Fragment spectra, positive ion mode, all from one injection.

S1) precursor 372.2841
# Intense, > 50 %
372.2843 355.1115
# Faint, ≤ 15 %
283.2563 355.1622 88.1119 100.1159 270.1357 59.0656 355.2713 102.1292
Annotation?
Fragments with one fitting formula: 88.1119 C5H14N+. No formula scored well. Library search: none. Elutes at 1.8 min.

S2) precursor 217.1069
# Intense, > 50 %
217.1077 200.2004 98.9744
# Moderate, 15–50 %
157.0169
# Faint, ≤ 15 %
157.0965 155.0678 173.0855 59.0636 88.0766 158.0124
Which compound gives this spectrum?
Tentative composition C10H17O5+. The call may need more than this one scan. Much of the strong signal is not assigned to this ion. Elutes at 1.0 min.

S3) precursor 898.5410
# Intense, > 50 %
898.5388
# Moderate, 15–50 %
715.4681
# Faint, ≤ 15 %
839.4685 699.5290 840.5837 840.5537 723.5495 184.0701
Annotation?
Tentative composition C45H82NNaO13P+. This ion alone may not settle the call. Elutes at 5.2 min.
Peaks:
- 839.4685 C42H73NaO13P+
- 898.5388 precursor

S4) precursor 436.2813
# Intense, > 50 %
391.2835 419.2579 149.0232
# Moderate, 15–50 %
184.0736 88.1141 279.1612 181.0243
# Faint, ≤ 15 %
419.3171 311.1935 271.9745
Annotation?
Tentative composition C21H43NO6P+. The call may need more than this one scan. Elutes at 2.8 min.
Peaks:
- 149.0232 C8H5O3+
- 184.0736 C5H15NO4P+
- 419.2579 C21H40O6P+

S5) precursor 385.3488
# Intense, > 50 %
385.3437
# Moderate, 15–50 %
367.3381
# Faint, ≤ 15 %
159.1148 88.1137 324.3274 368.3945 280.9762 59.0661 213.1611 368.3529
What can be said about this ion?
Losses from the precursor: H2O to 367.3381. No formula scored well. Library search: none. Elutes at 3.7 min.

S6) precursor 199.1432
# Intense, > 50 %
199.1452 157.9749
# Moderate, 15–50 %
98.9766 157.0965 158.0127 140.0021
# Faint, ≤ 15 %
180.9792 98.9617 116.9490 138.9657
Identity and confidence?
Losses from the precursor: C3H6 to 157.0965. No formula scored well. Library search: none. Elutes at 0.1 min.

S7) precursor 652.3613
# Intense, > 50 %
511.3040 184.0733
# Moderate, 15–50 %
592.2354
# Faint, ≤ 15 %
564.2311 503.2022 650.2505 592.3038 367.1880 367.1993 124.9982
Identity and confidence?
Ranked ion formulas (unconfirmed): C41H50NO6+ (56% of fragment height). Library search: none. Elutes at 1.3 min.

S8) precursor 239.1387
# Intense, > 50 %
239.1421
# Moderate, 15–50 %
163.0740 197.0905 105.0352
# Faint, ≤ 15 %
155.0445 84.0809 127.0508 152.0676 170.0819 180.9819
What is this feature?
Fragments with one fitting formula: 170.0819 C8H12NO3+, 155.0445 C6H7N2O3+, 84.0809 C5H10N+. Possible markers: 84.0809 (lysine or pipecolate immonium). No formula scored well. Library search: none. Elutes at 0.1 min.

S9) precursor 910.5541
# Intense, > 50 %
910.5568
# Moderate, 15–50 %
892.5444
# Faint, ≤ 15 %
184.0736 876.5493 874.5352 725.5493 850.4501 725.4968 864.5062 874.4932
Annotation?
Losses from the precursor: H2O to 892.5444, 2 H2O to 874.5352. No formula scored well. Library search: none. Elutes at 3.9 min.

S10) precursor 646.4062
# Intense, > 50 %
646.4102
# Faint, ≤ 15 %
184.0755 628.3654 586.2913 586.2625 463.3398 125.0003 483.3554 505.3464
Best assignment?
Tentative composition C33H61NO9P+. Class: Glycerophospholipids. Elutes at 2.0 min.
Peaks:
- 125.0003 C2H6O4P+
- 184.0755 C12H10NO+
- 463.3398 C28H47O5+
- 646.4102 precursor

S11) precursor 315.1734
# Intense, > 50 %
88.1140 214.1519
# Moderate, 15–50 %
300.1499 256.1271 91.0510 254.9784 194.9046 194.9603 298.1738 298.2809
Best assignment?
No formula scored well. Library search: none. Elutes at 1.2 min.

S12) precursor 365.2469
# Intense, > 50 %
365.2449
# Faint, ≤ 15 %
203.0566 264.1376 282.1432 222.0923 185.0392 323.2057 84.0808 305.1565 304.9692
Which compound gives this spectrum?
Fragments with one fitting formula: 84.0808 C5H10N+. Possible markers: 84.0808 (lysine or pipecolate immonium). No formula scored well. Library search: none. Elutes at 3.7 min.

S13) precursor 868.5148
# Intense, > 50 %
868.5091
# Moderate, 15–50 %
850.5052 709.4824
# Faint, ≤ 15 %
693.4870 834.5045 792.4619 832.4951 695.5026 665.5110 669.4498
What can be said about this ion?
Losses from the precursor: H2O to 850.5052, 2 H2O to 832.4951. No formula scored well. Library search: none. Elutes at 3.9 min.

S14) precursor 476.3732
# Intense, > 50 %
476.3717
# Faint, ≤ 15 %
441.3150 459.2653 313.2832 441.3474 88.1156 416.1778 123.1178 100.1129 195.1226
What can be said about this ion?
Fragments with one fitting formula: 123.1178 C9H15+, 100.1129 C6H14N+. No formula scored well. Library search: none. Elutes at 1.9 min.

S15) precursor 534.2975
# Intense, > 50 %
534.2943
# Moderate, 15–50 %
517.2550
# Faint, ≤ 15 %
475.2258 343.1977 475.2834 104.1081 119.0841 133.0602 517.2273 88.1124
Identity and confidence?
Losses from the precursor: C3H9N to 475.2258. Fragments with one fitting formula: 88.1124 C5H14N+. No formula scored well. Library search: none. Elutes at 1.7 min.

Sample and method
Sample origin: Mus musculus
Enos background: +/+
Material: retina
Health: control
Genotype: db/m
Data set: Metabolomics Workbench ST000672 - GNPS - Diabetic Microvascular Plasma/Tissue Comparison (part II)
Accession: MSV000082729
